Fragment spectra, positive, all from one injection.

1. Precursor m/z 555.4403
(555.4408,409) (C36H59O4+ (precursor))
(553.2913,87)
(552.6401,97)
(273.1459,153)
(245.1505,89)
(244.1378,260)
(243.1377,999) (C16H19O2+)
(243.1006,89) (C15H15O3+)
(237.1158,85)
(107.0856,105) (C8H11+)
Assignment: Best ion formula, uncertain: C36H59O4+. Retention 568 s.

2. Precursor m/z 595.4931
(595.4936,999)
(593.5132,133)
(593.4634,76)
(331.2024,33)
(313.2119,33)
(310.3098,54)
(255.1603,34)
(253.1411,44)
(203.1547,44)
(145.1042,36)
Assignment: Best ion formula, uncertain: C34H68NaO6+. This ion alone may not settle the call. Retention 592 s.

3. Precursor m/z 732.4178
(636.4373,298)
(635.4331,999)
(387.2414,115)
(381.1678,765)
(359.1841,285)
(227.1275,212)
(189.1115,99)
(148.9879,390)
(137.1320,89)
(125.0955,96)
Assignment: Low-mass fragments fit 137.1320 C10H17+. Retention 348 s.

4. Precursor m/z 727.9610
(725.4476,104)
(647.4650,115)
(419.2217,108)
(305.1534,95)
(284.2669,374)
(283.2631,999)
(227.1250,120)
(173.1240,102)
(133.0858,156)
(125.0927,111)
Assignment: No confident match or formula. Retention 414 s.

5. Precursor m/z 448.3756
(448.3756,999) (C26H51NNaO3+ (precursor))
(268.2995,60) (C18H38N+)
(227.2204,87)
(226.2178,287) (C14H28NO+)
(217.1357,69)
(157.1022,52) (C12H13+)
(123.0826,54)
(114.0785,71)
(95.0851,60) (C7H11+)
(90.9841,69)
Assignment: Tentatively the lipid Cer 26:1;O2 (C26H51NO3, [M+Na]+). Retention 514 s.

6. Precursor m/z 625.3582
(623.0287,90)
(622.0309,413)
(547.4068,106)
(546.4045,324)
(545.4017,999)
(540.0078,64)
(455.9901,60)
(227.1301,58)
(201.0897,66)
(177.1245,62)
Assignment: Mass differences fit SO3 to 545.4017. Retention 385 s.

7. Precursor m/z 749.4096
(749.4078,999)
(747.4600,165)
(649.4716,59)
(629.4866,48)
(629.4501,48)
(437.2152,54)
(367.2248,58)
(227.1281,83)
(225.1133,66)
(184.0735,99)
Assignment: No confident match or formula. Retention 426 s.

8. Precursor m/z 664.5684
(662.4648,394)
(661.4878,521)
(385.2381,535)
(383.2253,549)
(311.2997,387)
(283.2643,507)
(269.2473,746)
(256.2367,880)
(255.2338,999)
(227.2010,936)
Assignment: No annotation. Retention 568 s.

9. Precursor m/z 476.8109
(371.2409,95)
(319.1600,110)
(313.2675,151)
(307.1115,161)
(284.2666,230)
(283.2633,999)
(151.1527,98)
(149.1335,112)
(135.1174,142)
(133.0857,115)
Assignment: Low-mass fragments fit 149.1335 C11H17+, 135.1174 C10H15+. Retention 439 s.

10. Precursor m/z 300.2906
(284.2668,171)
(283.2637,851) (C18H35O2+)
(282.2785,999) (C18H36NO+)
(109.1017,170) (C8H13+)
(97.1002,126) (C7H13+)
(96.0892,148)
(95.0857,270) (C7H11+)
(93.0675,118)
(85.1010,75) (C6H13+)
(79.0541,61) (C6H7+)
Assignment: [M+H]+ of C18H37NO2; a weak lead is Palmitoylethanolamide, CCCCCCCCCCCCCCCC(=O)NCCO or something close to it. Retention 404 s.
Ranked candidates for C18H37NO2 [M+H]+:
- Palmitoylethanolamide, CCCCCCCCCCCCCCCC(=O)NCCO 69%
- N-(3-hydroxypropyl)pentadecanamide, CCCCCCCCCCCCCCC(=O)NCCCO 16%
- something else 15%

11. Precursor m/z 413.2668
(413.2649,999) (C24H38NaO4+ (precursor))
(411.3470,51)
(410.4722,71)
(303.1357,67)
(302.1407,171)
(301.1400,494) (C16H22NaO4+)
(192.1436,52)
(189.0164,216) (C8H6NaO4+)
(171.0032,50)
(131.0832,69)
Assignment: Likely formula C24H38O4 ([M+Na]+, ion C24H38NaO4+). Retention 497 s.
Ranked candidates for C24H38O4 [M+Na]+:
- Dioctyl Phthalate, CCCCCCCCOC(=O)c1ccccc1C(=O)OCCCCCCCC 26%
- Diisooctyl phthalate, CC(C)CCCCCOC(=O)c1ccccc1C(=O)OCCCCCC(C)C 8%
- something else 66%

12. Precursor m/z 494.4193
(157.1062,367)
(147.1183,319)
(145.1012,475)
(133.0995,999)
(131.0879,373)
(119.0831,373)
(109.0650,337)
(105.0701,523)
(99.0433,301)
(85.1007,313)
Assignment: Best ion formula, uncertain: C30H56NO4+. This ion alone may not settle the call. Retention 521 s.

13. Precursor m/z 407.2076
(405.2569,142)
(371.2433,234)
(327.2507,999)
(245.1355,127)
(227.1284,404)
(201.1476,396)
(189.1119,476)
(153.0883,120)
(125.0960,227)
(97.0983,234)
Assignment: Mass differences fit SO3 to 327.2507. Retention 329 s.

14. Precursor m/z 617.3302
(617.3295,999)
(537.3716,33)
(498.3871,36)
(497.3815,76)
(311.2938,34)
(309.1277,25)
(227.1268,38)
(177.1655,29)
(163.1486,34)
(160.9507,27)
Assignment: Mass differences fit SO3 to 537.3716. Low-mass fragments fit 163.1486 C12H19+. Retention 428 s.

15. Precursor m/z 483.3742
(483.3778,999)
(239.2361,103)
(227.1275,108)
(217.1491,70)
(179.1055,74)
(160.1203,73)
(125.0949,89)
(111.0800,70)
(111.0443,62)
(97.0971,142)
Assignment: Low-mass fragments fit 111.0443 C6H7O2+. Retention 461 s.

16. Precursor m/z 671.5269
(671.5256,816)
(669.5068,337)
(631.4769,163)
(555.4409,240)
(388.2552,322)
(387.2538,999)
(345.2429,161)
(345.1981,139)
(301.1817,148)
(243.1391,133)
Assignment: Unassigned. Retention 586 s.

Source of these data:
Organism or sample type: Homo sapiens
Mass spectrometer: maXis
Preparation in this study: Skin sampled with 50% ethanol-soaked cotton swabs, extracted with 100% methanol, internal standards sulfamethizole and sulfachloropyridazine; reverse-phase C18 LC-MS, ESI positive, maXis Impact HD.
Run details: treatment: immunosuppressant therapy after organ transplant; method: reverse phase C18, ESI positive, maXis Impact HD; side: Left; clinical group: transplant recipients, chronic illness; extract: methanol 100%; time: lab visit; material: hand skin swab
Study: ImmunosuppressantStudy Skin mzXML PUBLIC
